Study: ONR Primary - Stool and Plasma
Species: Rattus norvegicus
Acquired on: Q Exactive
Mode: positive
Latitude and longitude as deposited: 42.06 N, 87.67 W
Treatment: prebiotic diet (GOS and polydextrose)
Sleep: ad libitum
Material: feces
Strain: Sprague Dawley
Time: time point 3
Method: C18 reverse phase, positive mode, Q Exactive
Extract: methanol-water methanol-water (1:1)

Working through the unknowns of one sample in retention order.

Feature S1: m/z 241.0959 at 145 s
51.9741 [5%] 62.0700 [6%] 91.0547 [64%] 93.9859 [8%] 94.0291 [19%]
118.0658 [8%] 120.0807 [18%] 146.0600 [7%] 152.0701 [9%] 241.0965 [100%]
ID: Best ion formula, uncertain: C14H13N2O2+. Another ion of the same compound would help confirm this. Estimated probability 0.51.
Peak formulas, by exact mass: 91.0547 = C7H7+; 94.0291 = C5H4NO+; 118.0658 = C8H8N+; 120.0807 = C8H10N+; 146.0600 = C9H8NO+; 152.0701 = C8H10NO2+; 241.0965 = C14H13N2O2+ precursor

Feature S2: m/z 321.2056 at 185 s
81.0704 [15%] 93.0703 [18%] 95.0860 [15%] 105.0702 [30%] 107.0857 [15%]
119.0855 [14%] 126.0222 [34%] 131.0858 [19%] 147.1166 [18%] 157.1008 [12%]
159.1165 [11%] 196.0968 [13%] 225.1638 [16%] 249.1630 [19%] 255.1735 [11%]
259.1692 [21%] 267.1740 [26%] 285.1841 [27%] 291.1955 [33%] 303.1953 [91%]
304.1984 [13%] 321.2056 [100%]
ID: Ion C19H29O4+, likely [M+H]+ of C19H28O4; structure open. Estimated probability 0.90.
Peak formulas, by exact mass: 81.0704 = C6H9+; 93.0703 = C7H9+; 95.0860 = C7H11+; 105.0702 = C8H9+; 107.0857 = C8H11+; 119.0855 = C9H11+; 131.0858 = C10H11+; 147.1166 = C11H15+; 157.1008 = C12H13+; 159.1165 = C12H15+; 225.1638 = C17H21+; 259.1692 = C17H23O2+; 267.1740 = C19H23O+; 291.1955 = C18H27O3+; 303.1953 = C19H27O3+; 321.2056 = C19H29O4+ precursor
Candidates for C19H28O4 [M+H]+, with the chance of each: CC12CCC3C(CC(=O)C4CC(O)C(O)CC43C)C1CCC2=O (0.24); CC12CCC3C(CC(=O)C4(O)CC(O)CCC34C)C1CCC2=O (0.05); other (0.71)

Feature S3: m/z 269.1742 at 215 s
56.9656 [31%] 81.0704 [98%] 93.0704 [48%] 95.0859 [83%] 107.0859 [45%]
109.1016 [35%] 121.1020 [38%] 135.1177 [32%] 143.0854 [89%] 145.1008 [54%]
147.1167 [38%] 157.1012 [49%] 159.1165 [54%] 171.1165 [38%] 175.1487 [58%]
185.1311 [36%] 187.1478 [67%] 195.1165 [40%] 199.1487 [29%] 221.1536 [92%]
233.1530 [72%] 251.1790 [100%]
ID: Ion C15H25O4+, likely [M+H]+ of C15H24O4; structure open. Estimated probability 0.82.
Peak formulas, by exact mass: 81.0704 = C6H9+; 93.0704 = C7H9+; 95.0859 = C7H11+; 107.0859 = C8H11+; 109.1016 = C8H13+; 121.1020 = C9H13+; 135.1177 = C10H15+; 143.0854 = C11H11+; 145.1008 = C11H13+; 147.1167 = C11H15+; 157.1012 = C12H13+; 159.1165 = C12H15+; 171.1165 = C13H15+; 175.1487 = C13H19+; 187.1478 = C14H19+; 221.1536 = C14H21O2+; 233.1530 = C15H21O2+

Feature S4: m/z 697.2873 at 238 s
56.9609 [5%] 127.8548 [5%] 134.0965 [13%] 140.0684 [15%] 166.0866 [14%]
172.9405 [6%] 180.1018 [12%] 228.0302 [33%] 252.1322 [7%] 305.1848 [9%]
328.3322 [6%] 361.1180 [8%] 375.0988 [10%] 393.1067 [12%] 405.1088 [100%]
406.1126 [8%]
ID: Small ions: 166.0866 C9H12NO2+, 134.0965 C9H12N+.

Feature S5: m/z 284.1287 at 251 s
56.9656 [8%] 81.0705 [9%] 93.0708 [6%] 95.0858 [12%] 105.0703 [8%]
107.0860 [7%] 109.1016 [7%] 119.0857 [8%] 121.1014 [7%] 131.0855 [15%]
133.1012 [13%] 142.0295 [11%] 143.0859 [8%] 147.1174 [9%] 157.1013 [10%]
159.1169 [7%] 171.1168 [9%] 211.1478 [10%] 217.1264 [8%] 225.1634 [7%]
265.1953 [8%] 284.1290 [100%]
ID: Ranked ion formulas (unconfirmed): C17H18NO3+, score 0.22. Small ions: 171.1168 C13H15+, 159.1169 C12H15+, 157.1013 C12H13+, 147.1174 C11H15+, 143.0859 C11H11+, 133.1012 C10H13+, 131.0855 C10H11+, 121.1014 C9H13+, 119.0857 C9H11+, 109.1016 C8H13+, 107.0860 C8H11+, 105.0703 C8H9+, 95.0858 C7H11+, 81.0705 C6H9+.

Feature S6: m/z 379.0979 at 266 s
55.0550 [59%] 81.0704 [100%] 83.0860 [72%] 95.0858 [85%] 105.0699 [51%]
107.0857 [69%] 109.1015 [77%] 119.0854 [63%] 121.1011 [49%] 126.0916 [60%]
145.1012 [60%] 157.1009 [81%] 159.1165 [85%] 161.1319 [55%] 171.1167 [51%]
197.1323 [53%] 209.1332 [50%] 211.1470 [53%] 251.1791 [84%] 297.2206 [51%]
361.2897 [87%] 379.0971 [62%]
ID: Best ion formula, uncertain: C17H24KO5S+. Another ion of the same compound would help confirm this. Estimated probability 0.61.
Peak formulas, by exact mass: 55.0550 = C4H7+; 81.0704 = C6H9+; 83.0860 = C6H11+; 95.0858 = C7H11+; 105.0699 = C8H9+; 107.0857 = C8H11+; 109.1015 = C8H13+; 119.0854 = C9H11+; 121.1011 = C9H13+; 145.1012 = C11H13+; 157.1009 = C12H13+; 159.1165 = C12H15+; 161.1319 = C12H17+; 171.1167 = C13H15+; 197.1323 = C15H17+; 209.1332 = C16H17+; 379.0971 = C17H24KO5S+ precursor

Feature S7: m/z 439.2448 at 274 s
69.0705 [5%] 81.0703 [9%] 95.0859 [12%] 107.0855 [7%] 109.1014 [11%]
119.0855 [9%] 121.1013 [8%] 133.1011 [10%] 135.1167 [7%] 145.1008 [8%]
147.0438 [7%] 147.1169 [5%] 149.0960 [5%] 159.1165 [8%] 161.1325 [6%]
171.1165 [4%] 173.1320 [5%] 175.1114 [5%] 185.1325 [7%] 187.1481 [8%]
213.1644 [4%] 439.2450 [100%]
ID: Best ion formula, uncertain: C25H36NaO5+. Another ion of the same compound would help confirm this. Estimated probability 0.76.
Peak formulas, by exact mass: 69.0705 = C5H9+; 81.0703 = C6H9+; 95.0859 = C7H11+; 107.0855 = C8H11+; 109.1014 = C8H13+; 119.0855 = C9H11+; 121.1013 = C9H13+; 133.1011 = C10H13+; 135.1167 = C10H15+; 145.1008 = C11H13+; 147.0438 = C9H7O2+; 147.1169 = C11H15+; 149.0960 = C10H13O+; 159.1165 = C12H15+; 161.1325 = C12H17+; 171.1165 = C13H15+; 173.1320 = C13H17+; 175.1114 = C12H15O+; 185.1325 = C14H17+; 187.1481 = C14H19+; 213.1644 = C16H21+; 439.2450 = C25H36NaO5+ precursor

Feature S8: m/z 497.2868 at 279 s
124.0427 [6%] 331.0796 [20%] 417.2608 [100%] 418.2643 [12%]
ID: Best ion formula, uncertain: C28H42NaO6+. Another ion of the same compound would help confirm this. Estimated probability 0.65.
Peak formulas, by exact mass: 417.2608 = C23H38NaO5+

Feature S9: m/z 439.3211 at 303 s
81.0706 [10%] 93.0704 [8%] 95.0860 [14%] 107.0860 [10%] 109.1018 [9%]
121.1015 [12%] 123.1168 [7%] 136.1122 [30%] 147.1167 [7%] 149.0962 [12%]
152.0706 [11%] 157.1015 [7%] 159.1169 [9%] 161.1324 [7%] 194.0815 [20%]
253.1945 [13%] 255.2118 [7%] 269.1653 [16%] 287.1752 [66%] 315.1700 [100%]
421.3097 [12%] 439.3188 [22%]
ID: Best ion formula, uncertain: C29H43O3+. A better scan would help confirm this. Much of the strong signal is not assigned to this ion.

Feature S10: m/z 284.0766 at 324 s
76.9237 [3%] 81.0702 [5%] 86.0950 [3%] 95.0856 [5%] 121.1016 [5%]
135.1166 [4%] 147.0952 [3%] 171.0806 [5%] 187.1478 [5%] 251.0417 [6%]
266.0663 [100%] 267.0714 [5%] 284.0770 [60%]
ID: Ranked ion formulas (unconfirmed): C12H14NO7+, score 0.94. Top candidate: [M+H]+ of C12H13NO7. If C12H14NO7+: fragment formulas: 266.0663 C12H12NO6+, 121.1016 C9H13+, 95.0856 C7H11+, 81.0702 C6H9+. Mass differences fit H2O to 266.0663.
